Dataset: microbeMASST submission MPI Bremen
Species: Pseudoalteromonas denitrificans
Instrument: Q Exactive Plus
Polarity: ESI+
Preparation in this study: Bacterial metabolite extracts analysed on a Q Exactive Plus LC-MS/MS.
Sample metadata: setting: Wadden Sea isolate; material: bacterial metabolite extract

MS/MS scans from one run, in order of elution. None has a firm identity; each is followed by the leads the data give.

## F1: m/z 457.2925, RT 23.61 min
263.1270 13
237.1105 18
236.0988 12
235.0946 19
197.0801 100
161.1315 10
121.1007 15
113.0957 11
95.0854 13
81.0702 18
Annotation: Low-mass fragments fit 161.1315 C12H17+, 121.1007 C9H13+, 95.0854 C7H11+, 81.0702 C6H9+.

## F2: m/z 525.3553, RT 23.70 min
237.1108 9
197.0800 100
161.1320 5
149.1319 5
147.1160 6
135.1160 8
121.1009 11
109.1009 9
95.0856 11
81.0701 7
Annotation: Ranked ion formulas (unconfirmed): C33H49O5+, score 0.84. If right, neutral C33H48O5, [M+H]+. Under C33H49O5+: peaks explained: 237.1108 C13H17O4+, 197.0800 C10H13O4+, 161.1320 C12H17+, 149.1319 C11H17+, 147.1160 C11H15+, 135.1160 C10H15+, 121.1009 C9H13+, 109.1009 C8H13+, 95.0856 C7H11+, 81.0701 C6H9+.

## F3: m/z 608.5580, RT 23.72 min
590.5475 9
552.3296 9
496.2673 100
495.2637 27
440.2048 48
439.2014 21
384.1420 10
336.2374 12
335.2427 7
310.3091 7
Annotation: Tentative composition C38H74NO4+. Some main peaks are unassigned, so the spectrum may be mixed.

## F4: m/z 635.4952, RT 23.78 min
494.3868 3
399.2834 13 C21H39N2O5+
381.2731 22 C21H37N2O4+
363.2632 3
237.2201 6 C16H29O+
187.0702 3
184.0729 4
145.0602 100 C5H9N2O3+
116.0341 5 C4H6NO3+
83.0857 4
Annotation: Tentative composition C37H67N2O6+. Estimated probability 0.51.

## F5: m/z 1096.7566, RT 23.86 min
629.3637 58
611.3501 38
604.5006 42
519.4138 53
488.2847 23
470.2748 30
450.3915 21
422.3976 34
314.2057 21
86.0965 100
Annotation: Low-mass fragments fit 86.0965 C5H12N+. Commonly read as 86.0965 (leucine or isoleucine immonium), though other structures fit.

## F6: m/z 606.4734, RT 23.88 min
588.4636 5 C33H66NO5S+ (loss of H2O)
570.4525 12 C33H64NO4S+ (loss of 2 H2O)
352.2499 43 C17H38NO4S+
334.2394 100 C17H36NO3S+
252.2676 4 C17H34N+
124.0059 23 C2H6NO3S+
109.1010 7 C8H13+
97.1011 4
95.0856 5 C7H11+
81.0701 5 C6H9+
Annotation: Ion C33H68NO6S+, likely [M+H]+ of C33H67NO6S; structure open. Class: Fatty Acyls. Estimated probability 0.86.
Candidates for C33H67NO6S [M+H]+, with the chance of each: CC(C)CCCCCCCCCCCC(O)C(=O)NC(CS(=O)(=O)O)C(O)CCCCCCCCCCCC(C)C (in silico), p=0.07; CCCCCCCCCCCCCCC(O)C(=O)NC(CS(=O)(=O)O)C(O)CCCCCCCCCCCCCC, p=0.04; none of these, p=0.89

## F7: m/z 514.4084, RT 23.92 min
479.3701 46 C29H51O5+ (loss of H2O + NH3)
311.2566 100 C19H35O3+
243.1587 78 C13H23O4+
237.2209 10 C16H29O+
187.1325 10 C10H19O3+
123.1165 19 C9H15+
121.1008 8 C9H13+
97.1010 8 C7H13+
81.0701 29 C6H9+
67.0545 11 C5H7+
Annotation: Tentative composition C29H56NO6+.

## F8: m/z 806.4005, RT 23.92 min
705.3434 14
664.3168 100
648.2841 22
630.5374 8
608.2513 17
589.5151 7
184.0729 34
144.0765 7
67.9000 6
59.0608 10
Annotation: Low-mass fragments fit 144.0765 C5H10N3O2+, 59.0608 C2H7N2+.

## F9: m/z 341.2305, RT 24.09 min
181.1214 100 C11H17O2+
165.1269 17 C11H17O+
149.0956 19 C10H13O+
131.0851 19 C10H11+
121.1008 20 C9H13+
99.0804 20 C6H11O+
95.0856 18 C7H11+
93.0699 19 C7H9+
81.0701 24 C6H9+
71.0858 27 C5H11+
Annotation: Ion C19H33O5+, likely [M+H]+ of C19H32O5; structure open. Estimated probability 0.80.

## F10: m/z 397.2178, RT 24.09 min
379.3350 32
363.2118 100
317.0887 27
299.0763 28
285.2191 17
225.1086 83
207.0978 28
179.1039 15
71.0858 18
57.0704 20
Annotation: Ion C19H34NaO7+, likely [M+Na]+ of C19H34O7; structure open.

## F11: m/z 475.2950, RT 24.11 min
419.2361 3
363.1702 100 C20H28O4P+
307.1079 79 C16H20O4P+
251.0455 23 C12H12O4P+
66.9678 3
57.0703 9 C4H9+
Annotation: Tentatively bis(2,4-ditert-butylphenyl) hydrogen phosphate, CC(C)(C)c1ccc(OP(=O)(O)Oc2ccc(C(C)(C)C)cc2C(C)(C)C)c(C(C)(C)C)c1 (C28H43O4P, [M+H]+). Class: Organic phosphoric acids and derivatives. Estimated probability 0.59.
Candidates for C28H43O4P [M+H]+, with the chance of each: bis(2,4-ditert-butylphenyl) hydrogen phosphate, CC(C)(C)c1ccc(OP(=O)(O)Oc2ccc(C(C)(C)C)cc2C(C)(C)C)c(C(C)(C)C)c1, p=0.59; none of these, p=0.41

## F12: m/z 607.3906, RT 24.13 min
551.3266 8 C34H48O4P+ (loss of C4H8)
495.2639 100 C30H40O4P+
439.2014 57 C26H32O4P+
383.1387 13 C22H24O4P+
353.2530 7
352.2496 6
335.2427 15
334.2393 14
124.0059 6
57.0704 4
Annotation: Ion C38H56O4P+, likely [M+H]+ of C38H55O4P; structure open. Estimated probability 0.85.
Candidates for C38H55O4P [M+H]+, with the chance of each: CC(C)(C)c1ccc(OP(=O)(Oc2ccc(C(C)(C)C)cc2C(C)(C)C)Oc2ccc(C(C)(C)C)cc2C(C)(C)C)cc1 (in silico), p=0.16; (2-tert-butylphenyl) bis(2,4-ditert-butylphenyl) phosphate, CC(C)(C)c1ccc(OP(=O)(Oc2ccccc2C(C)(C)C)Oc2ccc(C(C)(C)C)cc2C(C)(C)C)c(C(C)(C)C)c1, p=0.04; none of these, p=0.80

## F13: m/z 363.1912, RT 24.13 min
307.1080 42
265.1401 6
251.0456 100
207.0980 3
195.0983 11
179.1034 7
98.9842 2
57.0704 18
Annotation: The ion is C19H32KO4+. Another ion of the same compound would help confirm this. Some main peaks are unassigned, so the spectrum may be mixed.

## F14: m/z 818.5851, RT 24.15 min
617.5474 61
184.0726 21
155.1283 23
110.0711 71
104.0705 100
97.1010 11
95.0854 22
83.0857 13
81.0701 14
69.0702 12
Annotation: Low-mass fragments fit 155.1283 C7H15N4+, 110.0711 C5H8N3+, 104.0705 C4H10NO2+, 97.1010 C7H13+, 95.0854 C7H11+, 83.0857 C6H11+, 81.0701 C6H9+, 69.0702 C5H9+. Commonly read as 110.0711 (histidine immonium), though other structures fit.

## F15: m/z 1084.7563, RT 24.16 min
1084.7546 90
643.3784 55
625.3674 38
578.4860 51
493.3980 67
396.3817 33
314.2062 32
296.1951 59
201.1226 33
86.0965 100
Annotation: Low-mass fragments fit 86.0965 C5H12N+. Commonly read as 86.0965 (leucine or isoleucine immonium), though other structures fit.
